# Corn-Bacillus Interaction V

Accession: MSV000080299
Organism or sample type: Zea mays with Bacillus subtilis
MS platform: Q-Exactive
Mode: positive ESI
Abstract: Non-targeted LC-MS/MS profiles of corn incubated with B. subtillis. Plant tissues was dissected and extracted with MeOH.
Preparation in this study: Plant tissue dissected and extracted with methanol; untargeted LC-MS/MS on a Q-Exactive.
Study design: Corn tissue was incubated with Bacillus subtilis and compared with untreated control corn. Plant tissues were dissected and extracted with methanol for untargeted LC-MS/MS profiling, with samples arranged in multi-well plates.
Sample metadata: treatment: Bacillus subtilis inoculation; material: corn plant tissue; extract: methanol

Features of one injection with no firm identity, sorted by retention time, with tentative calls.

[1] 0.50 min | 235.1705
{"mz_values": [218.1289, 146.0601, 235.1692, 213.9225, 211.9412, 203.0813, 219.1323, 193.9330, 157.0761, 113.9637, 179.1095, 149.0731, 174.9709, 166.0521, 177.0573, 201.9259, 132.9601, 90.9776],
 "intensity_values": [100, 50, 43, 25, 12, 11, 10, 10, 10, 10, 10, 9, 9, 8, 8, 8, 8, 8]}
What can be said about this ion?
Best ion formula, uncertain: C15H23O2+. This scan alone may not settle the call.

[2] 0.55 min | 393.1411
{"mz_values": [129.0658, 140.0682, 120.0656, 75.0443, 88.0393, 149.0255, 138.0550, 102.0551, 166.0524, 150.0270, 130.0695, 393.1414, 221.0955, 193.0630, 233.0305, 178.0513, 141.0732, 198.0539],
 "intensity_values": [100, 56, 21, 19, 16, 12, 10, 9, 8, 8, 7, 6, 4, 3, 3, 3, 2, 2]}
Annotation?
By mass alone: 129.0658 C5H9N2O2+, 120.0656 C4H10NO3+, 102.0551 C4H8NO2+, 88.0393 C3H6NO2+, 75.0443 C3H7O2+.

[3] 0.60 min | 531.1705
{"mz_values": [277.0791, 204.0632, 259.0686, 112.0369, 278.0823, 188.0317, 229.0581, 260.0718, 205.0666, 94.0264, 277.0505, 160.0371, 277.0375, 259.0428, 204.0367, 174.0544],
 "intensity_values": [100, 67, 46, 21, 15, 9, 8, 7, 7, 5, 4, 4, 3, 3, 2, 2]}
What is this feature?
Candidate ion formulas, none certain: C22H28N4NaO10+ 0.08.

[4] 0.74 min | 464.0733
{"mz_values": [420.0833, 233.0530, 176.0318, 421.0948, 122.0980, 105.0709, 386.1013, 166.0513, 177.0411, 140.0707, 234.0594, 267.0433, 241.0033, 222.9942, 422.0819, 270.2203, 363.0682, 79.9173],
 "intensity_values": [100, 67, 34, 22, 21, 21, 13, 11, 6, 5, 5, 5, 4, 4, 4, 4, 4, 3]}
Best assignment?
Precursor loses CO2 to 420.0833. By mass alone: 140.0707 C7H10NO2+.

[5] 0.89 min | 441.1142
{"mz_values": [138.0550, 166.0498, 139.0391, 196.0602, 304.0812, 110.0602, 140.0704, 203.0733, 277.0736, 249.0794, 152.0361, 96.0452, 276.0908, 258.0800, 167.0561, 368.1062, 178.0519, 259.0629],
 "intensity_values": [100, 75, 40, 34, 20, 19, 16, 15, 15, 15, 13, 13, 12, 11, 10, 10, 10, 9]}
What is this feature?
Candidate ion formulas, none certain: C18H21N2O11+ 0.69. The first would be C18H20N2O11 as [M+H]+. If C18H21N2O11+: assigned ions: 304.0812 C15H14NO6+, 196.0602 C9H10NO4+, 166.0498 C8H8NO3+, 140.0704 C7H10NO2+, 139.0391 C7H7O3+, 138.0550 C7H8NO2+, 110.0602 C6H8NO+, 96.0452 C5H6NO+.

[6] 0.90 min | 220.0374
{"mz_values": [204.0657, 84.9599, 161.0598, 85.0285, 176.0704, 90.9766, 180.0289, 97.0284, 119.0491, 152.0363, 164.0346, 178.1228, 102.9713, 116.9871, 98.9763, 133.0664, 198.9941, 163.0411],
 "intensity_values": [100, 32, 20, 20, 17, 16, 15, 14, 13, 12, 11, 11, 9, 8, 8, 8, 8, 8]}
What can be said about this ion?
Probably not a sample metabolite as such: calcium adduct ion, CaC6H11N3O2Na+.

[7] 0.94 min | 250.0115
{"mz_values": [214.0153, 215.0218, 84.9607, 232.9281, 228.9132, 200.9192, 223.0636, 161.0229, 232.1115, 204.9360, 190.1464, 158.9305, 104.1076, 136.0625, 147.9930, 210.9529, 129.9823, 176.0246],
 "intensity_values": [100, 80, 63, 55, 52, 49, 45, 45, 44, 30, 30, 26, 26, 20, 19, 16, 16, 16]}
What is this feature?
Composition C9H9KNO5+; not identified further. Another ion of the same compound would help confirm this. Some main peaks are unassigned, so the spectrum may be mixed.

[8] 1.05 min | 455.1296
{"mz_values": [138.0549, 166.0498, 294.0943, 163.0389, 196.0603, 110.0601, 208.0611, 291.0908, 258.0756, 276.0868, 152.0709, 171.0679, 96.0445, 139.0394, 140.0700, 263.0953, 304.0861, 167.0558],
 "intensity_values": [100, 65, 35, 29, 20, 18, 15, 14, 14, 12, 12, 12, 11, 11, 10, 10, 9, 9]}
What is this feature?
Candidate ion formulas, none certain: C19H23N2O11+ 0.62. The first would be C19H22N2O11 as [M+H]+. If C19H23N2O11+: main product ions: 276.0868 C14H14NO5+, 258.0756 C14H12NO4+, 208.0611 C10H10NO4+, 196.0603 C9H10NO4+, 166.0498 C8H8NO3+, 163.0389 C9H7O3+, 152.0709 C8H10NO2+, 140.0700 C7H10NO2+, 139.0394 C7H7O3+, 138.0549 C7H8NO2+, 110.0601 C6H8NO+, 96.0445 C5H6NO+.

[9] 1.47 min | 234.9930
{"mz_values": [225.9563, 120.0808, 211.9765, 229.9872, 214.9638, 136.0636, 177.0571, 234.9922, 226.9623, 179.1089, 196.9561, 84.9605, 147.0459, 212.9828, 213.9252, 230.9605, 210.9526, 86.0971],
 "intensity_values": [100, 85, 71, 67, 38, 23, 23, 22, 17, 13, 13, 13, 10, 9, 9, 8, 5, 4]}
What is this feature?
Likely inorganic or metal-containing ion.

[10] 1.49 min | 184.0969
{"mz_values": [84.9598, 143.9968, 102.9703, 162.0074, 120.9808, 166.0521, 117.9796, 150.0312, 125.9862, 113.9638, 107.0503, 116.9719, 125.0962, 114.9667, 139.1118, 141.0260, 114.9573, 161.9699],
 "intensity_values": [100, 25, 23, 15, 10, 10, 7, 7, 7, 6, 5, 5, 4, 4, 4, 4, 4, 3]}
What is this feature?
Best ion formula, uncertain: C9H14NO3+. The call may need more than this one scan. Some main peaks are unassigned, so the spectrum may be mixed.

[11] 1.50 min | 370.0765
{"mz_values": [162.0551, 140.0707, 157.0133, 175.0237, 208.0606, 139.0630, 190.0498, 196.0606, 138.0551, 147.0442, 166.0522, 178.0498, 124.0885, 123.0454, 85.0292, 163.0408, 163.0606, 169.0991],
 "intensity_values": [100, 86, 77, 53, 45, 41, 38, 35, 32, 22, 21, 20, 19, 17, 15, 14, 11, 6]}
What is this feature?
Best ion formula, uncertain: C15H16NO10+. This scan alone may not settle the call.
Fragment ions: m/z 208.0606 C10H10NO4+ | m/z 196.0606 C9H10NO4+ | m/z 190.0498 C10H8NO3+ | m/z 178.0498 C9H8NO3+ | m/z 175.0237 C6H7O6+ | m/z 162.0551 C9H8NO2+ | m/z 157.0133 C6H5O5+ | m/z 147.0442 C9H7O2+ | m/z 140.0707 C7H10NO2+ | m/z 139.0630 C7H9NO2+• | m/z 138.0551 C7H8NO2+ | m/z 85.0292 C4H5O2+

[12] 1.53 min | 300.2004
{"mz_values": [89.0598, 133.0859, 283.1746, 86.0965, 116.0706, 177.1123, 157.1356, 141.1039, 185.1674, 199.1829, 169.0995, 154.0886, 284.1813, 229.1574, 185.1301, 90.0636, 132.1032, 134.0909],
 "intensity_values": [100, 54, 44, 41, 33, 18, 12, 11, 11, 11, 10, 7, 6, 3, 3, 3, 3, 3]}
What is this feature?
Best ion formula, uncertain: C12H30NO7+. This scan alone may not settle the call.
Fragment ions: m/z 283.1746 C12H27O7+ loss of NH3 | m/z 133.0859 C6H13O3+ | m/z 89.0598 C4H9O2+

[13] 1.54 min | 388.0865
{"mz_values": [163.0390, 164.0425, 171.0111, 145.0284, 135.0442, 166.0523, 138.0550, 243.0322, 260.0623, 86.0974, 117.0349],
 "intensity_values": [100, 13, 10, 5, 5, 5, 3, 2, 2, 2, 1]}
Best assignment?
Ion C15H18NO11+, likely [M+NH4]+ of C15H14O11; structure open. This scan alone may not settle the call.
Fragment ions: m/z 163.0390 C9H7O3+ | m/z 145.0284 C9H5O2+ | m/z 135.0442 C8H7O2+
Possible structures for C15H14O11 [M+NH4]+ (probability): 2-O-Caffeoylhydroxycitric acid, O=C(O)CC(O)(C(=O)O)C(OC(=O)C=Cc1ccc(O)c(O)c1)C(=O)O 0.19 | something else 0.81

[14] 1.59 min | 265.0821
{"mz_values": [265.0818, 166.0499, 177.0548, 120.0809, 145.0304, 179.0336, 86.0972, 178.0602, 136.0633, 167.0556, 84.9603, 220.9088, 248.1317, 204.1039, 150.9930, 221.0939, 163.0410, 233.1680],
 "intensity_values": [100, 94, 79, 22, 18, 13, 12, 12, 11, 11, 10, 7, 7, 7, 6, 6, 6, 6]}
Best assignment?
Composition C12H13N2O5+; not identified further. This scan alone may not settle the call.
Fragment ions: m/z 265.0818 C12H13N2O5+ (precursor) | m/z 179.0336 C9H7O4+ loss of C3H6N2O | m/z 177.0548 C10H9O3+ loss of C2H4N2O2 | m/z 166.0499 C8H8NO3+ loss of C4H5NO2 | m/z 136.0633 C7H8N2O+• | m/z 120.0809 C8H10N+

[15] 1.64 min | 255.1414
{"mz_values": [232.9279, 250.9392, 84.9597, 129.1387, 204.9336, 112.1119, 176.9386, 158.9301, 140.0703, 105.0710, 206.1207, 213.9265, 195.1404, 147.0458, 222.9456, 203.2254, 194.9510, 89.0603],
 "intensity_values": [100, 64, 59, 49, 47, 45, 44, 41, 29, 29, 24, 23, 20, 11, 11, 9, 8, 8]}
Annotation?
By mass alone: 129.1387 C7H17N2+, 89.0603 C4H9O2+.

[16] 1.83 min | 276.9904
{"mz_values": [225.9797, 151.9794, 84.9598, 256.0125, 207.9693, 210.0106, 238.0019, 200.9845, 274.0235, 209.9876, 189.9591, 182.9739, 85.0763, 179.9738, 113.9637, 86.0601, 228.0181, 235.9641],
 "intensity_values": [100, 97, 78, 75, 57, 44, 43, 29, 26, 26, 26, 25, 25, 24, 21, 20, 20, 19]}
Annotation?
Probably not a sample metabolite as such: calcium adduct ion, CaC7H10N2O5Cl+.

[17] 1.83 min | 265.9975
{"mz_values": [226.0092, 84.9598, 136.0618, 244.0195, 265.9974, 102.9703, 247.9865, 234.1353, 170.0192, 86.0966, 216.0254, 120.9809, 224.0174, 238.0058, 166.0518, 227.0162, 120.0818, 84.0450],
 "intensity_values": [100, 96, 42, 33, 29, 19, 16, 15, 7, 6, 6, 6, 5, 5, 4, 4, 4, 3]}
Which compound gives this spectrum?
Precursor loses H2O to 247.9865.

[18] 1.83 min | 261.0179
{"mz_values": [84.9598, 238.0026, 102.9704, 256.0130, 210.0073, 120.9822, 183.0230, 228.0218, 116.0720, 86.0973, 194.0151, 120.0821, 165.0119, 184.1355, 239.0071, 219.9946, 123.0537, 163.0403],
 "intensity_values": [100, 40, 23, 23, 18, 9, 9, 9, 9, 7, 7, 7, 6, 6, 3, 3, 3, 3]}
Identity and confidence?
Probably not a sample metabolite as such: calcium adduct ion, CaC10H9N2O4+.

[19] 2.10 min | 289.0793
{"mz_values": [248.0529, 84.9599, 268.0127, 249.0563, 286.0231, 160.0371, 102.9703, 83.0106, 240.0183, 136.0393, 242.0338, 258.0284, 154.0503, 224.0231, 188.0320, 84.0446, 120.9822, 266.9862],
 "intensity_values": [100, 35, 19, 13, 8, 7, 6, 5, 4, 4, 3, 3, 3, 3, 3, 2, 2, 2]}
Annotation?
Best ion formula, uncertain: C12H14N2NaO5+. Another ion of the same compound would help confirm this.
Fragment ions: m/z 248.0529 C10H11NNaO5+ loss of C2H3N | m/z 160.0371 C7H7NNaO2+ | m/z 83.0106 C2H4NaO2+

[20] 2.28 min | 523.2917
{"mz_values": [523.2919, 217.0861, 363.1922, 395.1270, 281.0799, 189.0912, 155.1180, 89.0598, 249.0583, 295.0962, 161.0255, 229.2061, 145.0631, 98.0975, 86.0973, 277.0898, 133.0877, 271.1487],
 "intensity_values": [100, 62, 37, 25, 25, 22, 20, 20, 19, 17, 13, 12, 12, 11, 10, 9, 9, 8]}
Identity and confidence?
Ion C29H39N4O5+, likely [M+H]+ of C29H38N4O5; structure open. This scan alone may not settle the call.
Fragment ions: m/z 523.2919 C29H39N4O5+ (precursor) | m/z 363.1922 C19H27N2O5+ | m/z 295.0962 C18H15O4+ | m/z 281.0799 C17H13O4+ | m/z 277.0898 C21H11N+• | m/z 271.1487 C21H19+ | m/z 217.0861 C13H13O3+ | m/z 189.0912 C12H13O2+ | m/z 155.1180 C8H15N2O+ | m/z 145.0631 C8H7N3+• | m/z 86.0973 C5H12N+
Possible structures for C29H38N4O5 [M+H]+ (probability): Ephedradine B, COc1cc(C2Oc3ccc4cc3C2C(=O)N2CCCCNCCCNC4CC(O)=NCCC2)ccc1O 0.09 | COc1cc2cc3c1OC(c1ccc(O)cc1)C3C(=O)N1CCCCNCCCNC2CC(=O)NCCC1 0.05 | COc1ccc(C2Oc3c(O)cc4cc3C2C(=O)N2CCCCNCCCNC4CC(=O)NCCC2)cc1 (in silico) 0.04 | something else 0.82

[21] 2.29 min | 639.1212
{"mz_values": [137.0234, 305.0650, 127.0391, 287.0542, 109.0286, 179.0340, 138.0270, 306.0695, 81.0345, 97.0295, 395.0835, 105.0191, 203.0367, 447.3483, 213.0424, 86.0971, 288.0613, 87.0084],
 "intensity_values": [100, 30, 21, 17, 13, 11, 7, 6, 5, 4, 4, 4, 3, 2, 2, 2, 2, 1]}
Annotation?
Ion C27H27O18+, likely [M+H]+ of C27H26O18; structure open.
Fragment ions: m/z 305.0650 C15H13O7+ | m/z 287.0542 C15H11O6+ | m/z 179.0340 C9H7O4+ | m/z 137.0234 C7H5O3+ | m/z 127.0391 C6H7O3+ | m/z 109.0286 C6H5O2+ | m/z 81.0345 C5H5O+
Possible structures for C27H26O18 [M+H]+ (probability): O=C(O)CC(=O)OCC1OC(OC2=C(c3ccc(O)c(O)c3)OC3C=C(O)C=C(O)C3C2=O)C(O)C(OC(=O)CC(=O)O)C1O (in silico) 0.10 | O=C(O)CC(=O)OCC1OC(OC2=C(c3ccc(O)c(O)c3)OC3C=C(O)C=C(O)C3C2=O)C(O)C(O)C1OC(=O)CC(=O)O (in silico) 0.05 | something else 0.85

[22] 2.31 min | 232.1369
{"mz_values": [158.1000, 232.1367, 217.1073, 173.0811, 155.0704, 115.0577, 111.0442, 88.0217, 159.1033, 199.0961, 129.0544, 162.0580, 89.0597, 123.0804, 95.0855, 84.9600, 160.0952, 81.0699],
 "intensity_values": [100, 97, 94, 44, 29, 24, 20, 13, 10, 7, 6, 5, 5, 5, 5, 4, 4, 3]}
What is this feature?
No confident match or formula.

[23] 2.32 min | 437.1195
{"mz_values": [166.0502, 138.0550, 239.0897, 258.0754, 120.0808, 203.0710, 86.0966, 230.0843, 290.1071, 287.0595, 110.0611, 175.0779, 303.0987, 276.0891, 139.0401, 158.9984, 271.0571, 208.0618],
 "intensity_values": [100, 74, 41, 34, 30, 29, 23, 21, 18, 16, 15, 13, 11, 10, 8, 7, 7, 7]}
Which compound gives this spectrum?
By mass alone: 120.0808 C8H10N+, 86.0966 C5H12N+. Often a marker: 120.0808 (phenylalanine immonium), 86.0966 (leucine or isoleucine immonium); isomers are possible.

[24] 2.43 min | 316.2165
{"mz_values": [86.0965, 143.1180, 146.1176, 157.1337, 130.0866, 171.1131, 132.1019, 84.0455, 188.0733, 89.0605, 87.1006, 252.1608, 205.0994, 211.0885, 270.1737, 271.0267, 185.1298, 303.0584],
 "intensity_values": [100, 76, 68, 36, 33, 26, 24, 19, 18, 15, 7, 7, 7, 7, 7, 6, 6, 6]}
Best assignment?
By mass alone: 157.1337 C8H17N2O+, 143.1180 C7H15N2O+, 89.0605 C4H9O2+, 86.0965 C5H12N+. Often a marker: 86.0965 (leucine or isoleucine immonium); isomers are possible.

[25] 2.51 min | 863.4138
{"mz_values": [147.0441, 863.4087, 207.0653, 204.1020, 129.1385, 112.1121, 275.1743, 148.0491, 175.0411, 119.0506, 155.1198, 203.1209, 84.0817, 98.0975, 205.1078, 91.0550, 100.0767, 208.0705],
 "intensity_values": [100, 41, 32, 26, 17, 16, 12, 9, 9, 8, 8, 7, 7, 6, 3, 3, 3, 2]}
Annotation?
By mass alone: 129.1385 C7H17N2+, 112.1121 C7H14N+, 84.0817 C5H10N+.
